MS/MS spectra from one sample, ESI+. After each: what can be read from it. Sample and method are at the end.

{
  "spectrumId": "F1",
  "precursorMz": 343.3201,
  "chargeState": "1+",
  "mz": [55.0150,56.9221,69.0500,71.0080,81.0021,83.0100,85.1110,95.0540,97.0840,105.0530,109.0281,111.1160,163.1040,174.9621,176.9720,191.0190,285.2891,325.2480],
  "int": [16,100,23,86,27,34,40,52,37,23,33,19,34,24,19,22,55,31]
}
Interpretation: Unassigned. Retention 20.6 min.

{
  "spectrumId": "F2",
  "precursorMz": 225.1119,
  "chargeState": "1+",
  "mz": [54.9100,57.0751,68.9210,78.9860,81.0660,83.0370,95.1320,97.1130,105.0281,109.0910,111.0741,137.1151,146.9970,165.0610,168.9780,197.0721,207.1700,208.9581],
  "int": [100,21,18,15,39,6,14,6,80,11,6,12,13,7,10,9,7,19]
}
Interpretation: Ion formula C12H17O4+; adduct and structure open. A better scan would help confirm this. Retention 20.5 min.

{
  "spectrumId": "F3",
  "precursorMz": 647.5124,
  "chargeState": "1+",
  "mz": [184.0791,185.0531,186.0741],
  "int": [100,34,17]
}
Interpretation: Ion formula C35H72N2O6P+; adduct and structure open. A better scan would help confirm this. Some main peaks are unassigned, so the spectrum may be mixed. Retention 20.5 min.

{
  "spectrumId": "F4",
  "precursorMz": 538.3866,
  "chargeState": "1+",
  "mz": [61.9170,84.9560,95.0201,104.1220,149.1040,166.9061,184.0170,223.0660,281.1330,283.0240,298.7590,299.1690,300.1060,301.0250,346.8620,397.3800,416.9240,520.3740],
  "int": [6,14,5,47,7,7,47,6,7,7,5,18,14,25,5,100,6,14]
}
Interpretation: Best ion formula, uncertain: C27H57NO7P+. Retention 20.6 min.

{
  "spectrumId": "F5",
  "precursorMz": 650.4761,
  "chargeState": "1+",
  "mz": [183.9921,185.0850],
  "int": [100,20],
  "ion": ["C7H5O4P+•",""]
}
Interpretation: Best ion formula, uncertain: C34H69NO8P+. A better scan would help confirm this. (p = 0.83). Retention 20.5 min.

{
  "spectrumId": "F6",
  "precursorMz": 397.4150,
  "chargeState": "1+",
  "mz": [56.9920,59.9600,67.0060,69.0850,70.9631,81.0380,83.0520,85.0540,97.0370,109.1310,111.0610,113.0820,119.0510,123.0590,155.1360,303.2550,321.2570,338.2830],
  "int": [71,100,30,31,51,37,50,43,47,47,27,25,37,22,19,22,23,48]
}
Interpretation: Unassigned. Retention 20.5 min.

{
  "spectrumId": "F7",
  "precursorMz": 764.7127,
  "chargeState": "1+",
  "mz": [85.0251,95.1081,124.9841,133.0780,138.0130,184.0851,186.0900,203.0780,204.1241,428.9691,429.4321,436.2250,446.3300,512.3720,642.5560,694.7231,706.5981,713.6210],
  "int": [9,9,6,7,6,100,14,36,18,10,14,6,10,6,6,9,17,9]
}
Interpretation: Best ion formula, uncertain: C48H94NO5+. Some main peaks are unassigned, so the spectrum may be mixed. Retention 20.5 min.

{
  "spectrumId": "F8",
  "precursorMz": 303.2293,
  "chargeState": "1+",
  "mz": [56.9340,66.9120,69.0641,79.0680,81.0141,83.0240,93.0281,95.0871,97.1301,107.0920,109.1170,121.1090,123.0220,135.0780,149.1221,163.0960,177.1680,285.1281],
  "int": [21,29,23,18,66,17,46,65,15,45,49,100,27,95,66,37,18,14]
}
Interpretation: Unknown. Retention 20.5 min.

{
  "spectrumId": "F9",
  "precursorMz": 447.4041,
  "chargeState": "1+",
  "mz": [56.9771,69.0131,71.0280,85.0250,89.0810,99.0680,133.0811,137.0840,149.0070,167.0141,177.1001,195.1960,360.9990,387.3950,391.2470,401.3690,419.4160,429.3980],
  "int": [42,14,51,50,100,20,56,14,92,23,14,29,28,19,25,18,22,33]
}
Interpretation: Unknown. Retention 20.6 min.

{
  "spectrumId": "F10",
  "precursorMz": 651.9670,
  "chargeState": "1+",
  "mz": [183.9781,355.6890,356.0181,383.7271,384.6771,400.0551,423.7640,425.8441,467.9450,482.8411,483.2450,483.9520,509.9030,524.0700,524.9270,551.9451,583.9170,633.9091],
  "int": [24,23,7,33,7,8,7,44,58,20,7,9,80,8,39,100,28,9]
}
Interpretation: Reads as inorganic or metal-containing ion. (p = 0.65). Retention 20.6 min.

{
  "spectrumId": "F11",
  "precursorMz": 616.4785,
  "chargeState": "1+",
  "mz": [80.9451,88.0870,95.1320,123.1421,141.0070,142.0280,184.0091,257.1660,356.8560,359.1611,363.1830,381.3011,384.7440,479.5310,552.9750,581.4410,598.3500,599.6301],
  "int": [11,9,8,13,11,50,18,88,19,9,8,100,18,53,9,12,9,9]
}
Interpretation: Precursor loses H2O + NH3 to 581.4410. Retention 20.5 min.

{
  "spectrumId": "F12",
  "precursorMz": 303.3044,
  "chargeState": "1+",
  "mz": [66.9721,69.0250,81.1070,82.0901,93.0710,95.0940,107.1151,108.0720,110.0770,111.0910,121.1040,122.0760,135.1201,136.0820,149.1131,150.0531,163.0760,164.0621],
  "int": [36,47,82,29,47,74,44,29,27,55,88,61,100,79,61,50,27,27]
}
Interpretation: Ion formula C22H39+; adduct and structure open. A better scan would help confirm this. Some main peaks are unassigned, so the spectrum may be mixed. Retention 20.4 min.

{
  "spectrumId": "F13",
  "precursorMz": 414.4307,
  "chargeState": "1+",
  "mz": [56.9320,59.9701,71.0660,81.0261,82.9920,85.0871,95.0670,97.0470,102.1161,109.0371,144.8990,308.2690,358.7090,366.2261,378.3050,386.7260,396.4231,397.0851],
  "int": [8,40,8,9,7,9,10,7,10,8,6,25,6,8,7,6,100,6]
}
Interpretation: Best ion formula, uncertain: C26H56NO2+. Retention 20.6 min.

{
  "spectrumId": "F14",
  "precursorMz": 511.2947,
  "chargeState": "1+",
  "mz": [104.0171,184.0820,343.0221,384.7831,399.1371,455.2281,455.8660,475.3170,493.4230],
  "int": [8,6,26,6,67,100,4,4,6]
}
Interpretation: Ion formula C29H45NaO4P+; adduct and structure open. Another ion of the same compound would help confirm this. Retention 20.5 min.

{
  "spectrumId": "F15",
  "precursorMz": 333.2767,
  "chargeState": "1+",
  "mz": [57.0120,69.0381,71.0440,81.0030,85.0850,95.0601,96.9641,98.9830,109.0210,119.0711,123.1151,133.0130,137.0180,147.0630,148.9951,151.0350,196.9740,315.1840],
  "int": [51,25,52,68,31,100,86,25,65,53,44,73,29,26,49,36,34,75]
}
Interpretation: Best ion formula, uncertain: C20H38NaO2+. Another ion of the same compound would help confirm this. Some main peaks are unassigned, so the spectrum may be mixed. Retention 20.6 min.

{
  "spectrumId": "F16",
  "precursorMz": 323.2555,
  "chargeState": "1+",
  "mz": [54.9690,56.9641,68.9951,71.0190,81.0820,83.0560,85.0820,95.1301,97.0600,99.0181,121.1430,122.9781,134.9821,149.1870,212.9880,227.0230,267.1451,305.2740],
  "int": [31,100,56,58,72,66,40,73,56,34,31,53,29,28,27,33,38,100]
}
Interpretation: Not annotated. Retention 20.5 min.

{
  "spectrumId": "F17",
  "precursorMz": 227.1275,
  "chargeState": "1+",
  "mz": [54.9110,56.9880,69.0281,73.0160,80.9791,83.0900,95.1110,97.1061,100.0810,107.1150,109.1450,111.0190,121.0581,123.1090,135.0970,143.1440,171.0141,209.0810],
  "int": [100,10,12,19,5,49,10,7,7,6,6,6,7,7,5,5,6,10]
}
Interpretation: Ion formula C12H19O4+; adduct and structure open. A better scan would help confirm this. Some main peaks are unassigned, so the spectrum may be mixed. Retention 20.5 min.

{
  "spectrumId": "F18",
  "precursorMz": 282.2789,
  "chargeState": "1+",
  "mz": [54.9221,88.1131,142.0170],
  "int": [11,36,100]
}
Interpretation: Best ion formula, uncertain: C18H36NO+. Some main peaks are unassigned, so the spectrum may be mixed. Retention 20.5 min.

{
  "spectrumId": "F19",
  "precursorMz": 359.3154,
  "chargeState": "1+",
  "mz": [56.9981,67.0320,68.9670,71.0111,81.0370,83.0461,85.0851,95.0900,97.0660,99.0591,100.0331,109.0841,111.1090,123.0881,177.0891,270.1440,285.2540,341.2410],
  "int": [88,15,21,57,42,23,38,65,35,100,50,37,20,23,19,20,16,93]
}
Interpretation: Ion formula C21H43O4+; adduct and structure open. A better scan would help confirm this. Some main peaks are unassigned, so the spectrum may be mixed. Retention 20.6 min.

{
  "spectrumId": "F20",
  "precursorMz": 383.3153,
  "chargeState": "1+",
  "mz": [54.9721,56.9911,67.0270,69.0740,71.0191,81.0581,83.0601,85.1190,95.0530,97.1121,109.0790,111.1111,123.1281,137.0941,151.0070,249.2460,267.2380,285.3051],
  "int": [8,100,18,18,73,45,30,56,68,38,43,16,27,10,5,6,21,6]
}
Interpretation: Ion formula C23H43O4+; adduct and structure open. A better scan would help confirm this. Some main peaks are unassigned, so the spectrum may be mixed. Retention 20.5 min.

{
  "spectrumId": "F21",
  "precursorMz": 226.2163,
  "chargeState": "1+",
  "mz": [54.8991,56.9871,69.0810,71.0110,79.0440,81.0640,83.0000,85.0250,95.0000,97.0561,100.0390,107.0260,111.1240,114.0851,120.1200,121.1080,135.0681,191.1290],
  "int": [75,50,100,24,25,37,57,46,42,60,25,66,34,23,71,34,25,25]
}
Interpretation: No annotation. Retention 20.4 min.

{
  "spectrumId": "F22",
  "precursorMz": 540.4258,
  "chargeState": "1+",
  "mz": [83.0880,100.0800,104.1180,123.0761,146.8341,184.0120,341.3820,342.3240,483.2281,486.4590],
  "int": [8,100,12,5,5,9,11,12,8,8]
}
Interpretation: Best ion formula, uncertain: C31H58NO6+. Some main peaks are unassigned, so the spectrum may be mixed. Retention 20.5 min.

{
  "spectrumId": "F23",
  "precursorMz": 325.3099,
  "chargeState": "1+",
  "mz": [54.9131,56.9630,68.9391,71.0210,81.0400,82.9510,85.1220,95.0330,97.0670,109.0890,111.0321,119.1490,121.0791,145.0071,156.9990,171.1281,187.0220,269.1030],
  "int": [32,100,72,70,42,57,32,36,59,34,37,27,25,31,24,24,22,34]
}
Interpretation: Best ion formula, uncertain: C21H41O2+. Another ion of the same compound would help confirm this. Retention 20.6 min.

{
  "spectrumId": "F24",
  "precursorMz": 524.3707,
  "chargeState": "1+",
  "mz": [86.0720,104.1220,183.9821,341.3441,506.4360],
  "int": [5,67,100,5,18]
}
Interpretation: Ion formula C26H55NO7P+; adduct and structure open. A better scan would help confirm this. Some main peaks are unassigned, so the spectrum may be mixed. Retention 20.5 min.

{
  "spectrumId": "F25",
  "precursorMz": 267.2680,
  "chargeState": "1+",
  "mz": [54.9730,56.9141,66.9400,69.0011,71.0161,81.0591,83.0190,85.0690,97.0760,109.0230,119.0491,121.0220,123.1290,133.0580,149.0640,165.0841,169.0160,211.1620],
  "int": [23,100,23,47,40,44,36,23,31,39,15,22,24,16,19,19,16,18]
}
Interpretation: No annotation. Retention 20.5 min.

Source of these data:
Organism: Homo sapiens
MS platform: Orbitrap Eclipse
Method: MS/MS in quadrupole linear ion trap
Material: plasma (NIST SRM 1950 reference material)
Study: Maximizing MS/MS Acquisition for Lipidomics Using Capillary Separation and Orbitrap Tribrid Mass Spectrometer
